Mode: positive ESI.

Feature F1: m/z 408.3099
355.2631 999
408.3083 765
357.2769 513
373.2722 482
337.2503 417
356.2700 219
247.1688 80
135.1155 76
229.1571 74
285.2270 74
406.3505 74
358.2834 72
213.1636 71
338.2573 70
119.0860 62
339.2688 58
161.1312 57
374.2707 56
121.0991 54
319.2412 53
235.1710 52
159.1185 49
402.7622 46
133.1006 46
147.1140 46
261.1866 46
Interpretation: Tentatively 7alpha-hydroxy-3-oxo-5beta-cholan-24-oate, CC(CCC(=O)O)C1CCC2C3C(O)CC4CC(=O)CCC4(C)C3CCC12C or a related isomer (C24H38O4, [M+NH4]+). Class: Steroids and steroid derivatives. Elutes at 6.7 min.
Fragment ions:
- 119.0860 C9H11+
- 133.1006 C10H13+
- 135.1155 C10H15+
- 161.1312 C12H17+
- 213.1636 C16H21+ (C8H21NO4 lost)
- 247.1688 C16H23O2+ (C8H19NO2 lost)
- 319.2412 C24H31+ (H11NO4 lost)
- 337.2503 C24H33O+ (H9NO3 lost)
- 355.2631 C24H35O2+ (2 H2O + NH3 lost)
- 356.2700 C24H36O2+•
- 373.2722 C24H37O3+ (H2O + NH3 lost)
- 408.3083 C24H42NO4+ (precursor)
Chance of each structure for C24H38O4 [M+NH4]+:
- 7alpha-hydroxy-3-oxo-5beta-cholan-24-oate, CC(CCC(=O)O)C1CCC2C3C(O)CC4CC(=O)CCC4(C)C3CCC12C 0.40
- 12alpha-hydroxy-3-oxo-5beta-cholan-24-oate, CC(CCC(=O)O)C1CCC2C3CCC4CC(=O)CCC4(C)C3CC(O)C12C 0.24
- 3beta-Hydroxy-11-oxo-5beta-cholan-24-oic Acid, CC(CCC(=O)O)C1CCC2C3CCC4CC(O)CCC4(C)C3C(=O)CC12C 0.06
- CC(CCC(=O)O)C1CCC2C3CC(=O)C4CC(O)CCC4(C)C3CCC12C 0.05
- other 0.25

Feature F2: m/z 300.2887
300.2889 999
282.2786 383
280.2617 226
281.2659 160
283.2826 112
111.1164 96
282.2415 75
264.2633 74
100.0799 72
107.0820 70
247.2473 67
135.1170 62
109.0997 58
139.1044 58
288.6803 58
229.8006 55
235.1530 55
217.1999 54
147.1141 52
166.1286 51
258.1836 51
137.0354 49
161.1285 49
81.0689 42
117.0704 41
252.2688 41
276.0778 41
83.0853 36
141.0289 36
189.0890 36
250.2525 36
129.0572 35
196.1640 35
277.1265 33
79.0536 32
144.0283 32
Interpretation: Ion formula C18H38NO2+; adduct and structure open. Elutes at 6.6 min.

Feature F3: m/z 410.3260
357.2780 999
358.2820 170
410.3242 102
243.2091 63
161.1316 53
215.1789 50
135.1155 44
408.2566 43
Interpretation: Likely ChenoDeoxyCholic acid, CC(CCC(=O)O)C1CCC2C3C(O)CC4CC(O)CCC4(C)C3CCC12C or a close isomer (C24H40O4, [M+NH4]+). Class: Steroids and steroid derivatives. Elutes at 6.7 min.
Fragment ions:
- 135.1155 C10H15+
- 161.1316 C12H17+
- 215.1789 C16H23+ (C8H21NO4 lost)
- 357.2780 C24H37O2+ (2 H2O + NH3 lost)
- 410.3242 C24H44NO4+ (precursor)
Chance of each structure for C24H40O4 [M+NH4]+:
- Deoxycholic acid, CC(CCC(=O)O)C1CCC2C3CCC4CC(O)CCC4(C)C3CC(O)C12C 0.30
- ChenoDeoxyCholic acid, CC(CCC(=O)O)C1CCC2C3C(O)CC4CC(O)CCC4(C)C3CCC12C 0.09
- Hyodeoxycholic acid, CC(CCC(=O)O)C1CCC2C3CC(O)C4CC(O)CCC4(C)C3CCC12C 0.09
- CC(CCC(=O)O)C1CCC2C3CCC4CC(O)CCC4(C)C3C(O)CC12C 0.05
- other 0.47

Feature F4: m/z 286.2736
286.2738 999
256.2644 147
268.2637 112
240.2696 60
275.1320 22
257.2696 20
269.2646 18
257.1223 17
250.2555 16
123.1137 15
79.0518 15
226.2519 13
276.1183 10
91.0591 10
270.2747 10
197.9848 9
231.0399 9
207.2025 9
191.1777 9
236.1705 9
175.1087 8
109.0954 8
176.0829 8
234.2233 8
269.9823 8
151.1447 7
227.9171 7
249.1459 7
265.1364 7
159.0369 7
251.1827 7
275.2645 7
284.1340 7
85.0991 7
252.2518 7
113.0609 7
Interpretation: Ion formula C17H36NO2+; adduct and structure open. A better scan would help confirm this. Elutes at 6.8 min.

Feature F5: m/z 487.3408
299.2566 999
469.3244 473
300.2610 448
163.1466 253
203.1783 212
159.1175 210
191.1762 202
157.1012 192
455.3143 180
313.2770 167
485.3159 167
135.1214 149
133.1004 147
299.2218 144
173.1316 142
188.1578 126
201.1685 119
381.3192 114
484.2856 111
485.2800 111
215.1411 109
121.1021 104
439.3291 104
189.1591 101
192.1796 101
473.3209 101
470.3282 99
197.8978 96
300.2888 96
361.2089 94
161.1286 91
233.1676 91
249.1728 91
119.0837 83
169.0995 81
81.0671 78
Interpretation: Ion formula C30H47O5+; adduct and structure open. Elutes at 6.6 min.

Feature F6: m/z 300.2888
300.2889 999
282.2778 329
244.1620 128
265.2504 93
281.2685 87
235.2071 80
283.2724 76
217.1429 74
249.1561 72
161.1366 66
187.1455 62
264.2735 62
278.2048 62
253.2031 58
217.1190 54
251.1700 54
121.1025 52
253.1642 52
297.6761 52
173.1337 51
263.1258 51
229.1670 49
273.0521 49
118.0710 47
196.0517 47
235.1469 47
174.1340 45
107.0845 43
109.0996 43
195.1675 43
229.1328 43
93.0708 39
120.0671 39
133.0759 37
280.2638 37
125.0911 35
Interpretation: Ion formula C18H38NO2+; adduct and structure open. Elutes at 6.6 min.

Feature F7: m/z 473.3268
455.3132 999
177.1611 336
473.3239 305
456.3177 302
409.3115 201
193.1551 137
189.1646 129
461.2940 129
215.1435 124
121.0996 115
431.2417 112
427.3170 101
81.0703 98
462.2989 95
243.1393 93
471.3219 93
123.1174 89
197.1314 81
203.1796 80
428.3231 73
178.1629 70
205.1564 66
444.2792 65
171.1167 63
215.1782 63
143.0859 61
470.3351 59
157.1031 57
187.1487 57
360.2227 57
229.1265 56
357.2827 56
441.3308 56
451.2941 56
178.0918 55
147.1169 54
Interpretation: Ion formula probably C29H45O5+. Elutes at 6.7 min.

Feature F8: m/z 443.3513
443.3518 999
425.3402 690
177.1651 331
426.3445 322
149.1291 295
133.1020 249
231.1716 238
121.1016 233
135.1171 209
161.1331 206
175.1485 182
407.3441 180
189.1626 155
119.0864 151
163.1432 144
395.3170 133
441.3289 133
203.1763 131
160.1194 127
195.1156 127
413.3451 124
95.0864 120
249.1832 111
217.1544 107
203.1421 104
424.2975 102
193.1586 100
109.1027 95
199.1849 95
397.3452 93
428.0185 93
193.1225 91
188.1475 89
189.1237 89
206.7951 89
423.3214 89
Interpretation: Ion formula C29H47O3+; adduct and structure open. Elutes at 6.6 min.

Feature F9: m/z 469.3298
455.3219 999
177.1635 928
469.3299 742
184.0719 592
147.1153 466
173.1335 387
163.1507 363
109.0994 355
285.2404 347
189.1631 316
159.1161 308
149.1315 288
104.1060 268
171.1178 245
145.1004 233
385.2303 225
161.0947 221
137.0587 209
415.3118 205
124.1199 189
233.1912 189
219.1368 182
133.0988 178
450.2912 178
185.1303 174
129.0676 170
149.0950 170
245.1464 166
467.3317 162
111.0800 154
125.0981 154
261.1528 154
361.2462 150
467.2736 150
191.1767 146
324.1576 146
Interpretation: By mass alone: 159.1161 C12H15+, 149.1315 C11H17+, 145.1004 C11H13+, 111.0800 C7H11O+, 104.1060 C5H14NO+. Commonly read as 104.1060 (choline), though other structures fit. Elutes at 6.6 min.

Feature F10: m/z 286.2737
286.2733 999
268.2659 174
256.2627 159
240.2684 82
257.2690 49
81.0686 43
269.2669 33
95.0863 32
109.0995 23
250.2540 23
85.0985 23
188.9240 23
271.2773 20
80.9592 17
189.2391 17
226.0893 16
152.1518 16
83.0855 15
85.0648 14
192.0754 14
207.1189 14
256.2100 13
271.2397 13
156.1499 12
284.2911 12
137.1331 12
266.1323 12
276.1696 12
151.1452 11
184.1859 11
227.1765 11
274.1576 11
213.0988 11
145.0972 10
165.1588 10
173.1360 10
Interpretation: Ion formula C17H36NO2+; adduct and structure open. A better scan would help confirm this. Elutes at 6.8 min.

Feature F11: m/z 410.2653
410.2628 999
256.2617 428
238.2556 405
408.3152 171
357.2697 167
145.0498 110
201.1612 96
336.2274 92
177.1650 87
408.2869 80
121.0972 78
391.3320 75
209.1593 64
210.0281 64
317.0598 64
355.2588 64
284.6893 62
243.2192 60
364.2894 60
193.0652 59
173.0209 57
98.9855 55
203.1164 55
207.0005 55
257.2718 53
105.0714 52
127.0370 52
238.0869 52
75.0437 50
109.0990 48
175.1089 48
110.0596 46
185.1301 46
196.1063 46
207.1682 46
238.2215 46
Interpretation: By mass alone: 110.0596 C6H8NO+, 75.0437 C3H7O2+. Elutes at 6.8 min.

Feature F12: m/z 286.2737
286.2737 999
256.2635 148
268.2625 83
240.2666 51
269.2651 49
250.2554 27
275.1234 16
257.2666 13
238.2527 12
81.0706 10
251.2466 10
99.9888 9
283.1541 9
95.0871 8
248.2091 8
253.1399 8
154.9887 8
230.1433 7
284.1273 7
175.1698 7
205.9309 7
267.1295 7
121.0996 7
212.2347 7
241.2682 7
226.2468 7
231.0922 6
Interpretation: Likely formula C17H35NO2 ([M+H]+, ion C17H36NO2+). A better scan would help confirm this. Elutes at 6.8 min.
Fragment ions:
- 238.2527 C16H32N+ (CH4O2 lost)
- 240.2666 C16H34N+ (CH2O2 lost)
- 256.2635 C16H34NO+ (CH2O lost)
- 268.2625 C17H34NO+ (H2O lost)
- 286.2737 C17H36NO2+ (precursor)

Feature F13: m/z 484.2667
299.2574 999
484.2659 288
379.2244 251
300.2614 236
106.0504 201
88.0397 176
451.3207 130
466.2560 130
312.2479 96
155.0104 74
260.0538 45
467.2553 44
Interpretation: Tentatively the lipid LPS 15:0 (C21H42NO9P, [M+H]+). Elutes at 6.9 min.
Fragment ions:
- 88.0397 C3H6NO2+
- 106.0504 C3H8NO3+
- 155.0104 C3H8O5P+
- 299.2574 C18H35O3+ (C3H8NO6P lost)
- 379.2244 C18H36O6P+ (C3H7NO3 lost)
- 466.2560 C21H41NO8P+ (H2O lost)
- 484.2659 C21H43NO9P+ (precursor)

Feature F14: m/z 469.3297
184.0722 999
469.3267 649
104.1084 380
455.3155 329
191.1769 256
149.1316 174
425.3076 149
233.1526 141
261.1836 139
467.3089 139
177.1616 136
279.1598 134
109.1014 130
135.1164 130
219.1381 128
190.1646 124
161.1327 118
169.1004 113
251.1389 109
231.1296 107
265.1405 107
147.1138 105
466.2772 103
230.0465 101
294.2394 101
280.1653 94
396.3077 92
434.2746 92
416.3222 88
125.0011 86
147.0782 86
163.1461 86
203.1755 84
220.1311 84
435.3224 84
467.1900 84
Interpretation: By mass alone: 169.1004 C13H13+, 149.1316 C11H17+, 135.1164 C10H15+, 109.1014 C8H13+. Elutes at 6.6 min.

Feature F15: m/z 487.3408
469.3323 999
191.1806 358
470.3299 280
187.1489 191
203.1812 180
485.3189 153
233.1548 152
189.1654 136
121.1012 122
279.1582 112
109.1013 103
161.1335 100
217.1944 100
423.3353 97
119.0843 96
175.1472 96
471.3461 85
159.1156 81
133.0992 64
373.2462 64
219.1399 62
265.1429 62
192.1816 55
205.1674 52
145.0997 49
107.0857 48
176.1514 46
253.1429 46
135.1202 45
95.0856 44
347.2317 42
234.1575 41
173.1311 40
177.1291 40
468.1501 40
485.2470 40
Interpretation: Ion formula C30H47O5+; adduct and structure open. Elutes at 6.6 min.

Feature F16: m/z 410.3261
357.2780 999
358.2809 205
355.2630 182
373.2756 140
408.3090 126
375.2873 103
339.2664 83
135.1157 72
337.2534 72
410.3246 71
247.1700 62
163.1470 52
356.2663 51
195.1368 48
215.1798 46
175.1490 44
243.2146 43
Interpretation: Likely ChenoDeoxyCholic acid, CC(CCC(=O)O)C1CCC2C3C(O)CC4CC(O)CCC4(C)C3CCC12C or a close isomer (C24H40O4, [M+NH4]+). Class: Steroids and steroid derivatives. Elutes at 6.7 min.
Fragment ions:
- 135.1157 C10H15+
- 163.1470 C12H19+
- 195.1368 C12H19O2+
- 339.2664 C24H35O+ (H9NO3 lost)
- 357.2780 C24H37O2+ (2 H2O + NH3 lost)
- 375.2873 C24H39O3+ (H2O + NH3 lost)
- 410.3246 C24H44NO4+ (precursor)
Chance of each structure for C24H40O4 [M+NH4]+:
- Deoxycholic acid, CC(CCC(=O)O)C1CCC2C3CCC4CC(O)CCC4(C)C3CC(O)C12C 0.30
- ChenoDeoxyCholic acid, CC(CCC(=O)O)C1CCC2C3C(O)CC4CC(O)CCC4(C)C3CCC12C 0.09
- Hyodeoxycholic acid, CC(CCC(=O)O)C1CCC2C3CC(O)C4CC(O)CCC4(C)C3CCC12C 0.09
- CC(CCC(=O)O)C1CCC2C3CCC4CC(O)CCC4(C)C3C(O)CC12C 0.05
- other 0.47

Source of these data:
Sample origin: Mus musculus
Acquired on: Bruker impact HD (Q-TOF)
Preparation in this study: Tissue and biofluid extracts analysed by LC-MS/MS on a Bruker impact HD Q-TOF.
Time: embryonic day 17.5
Project: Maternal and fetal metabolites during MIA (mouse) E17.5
Tags: Microbiome, pregnancy, fetomaternal
Accession: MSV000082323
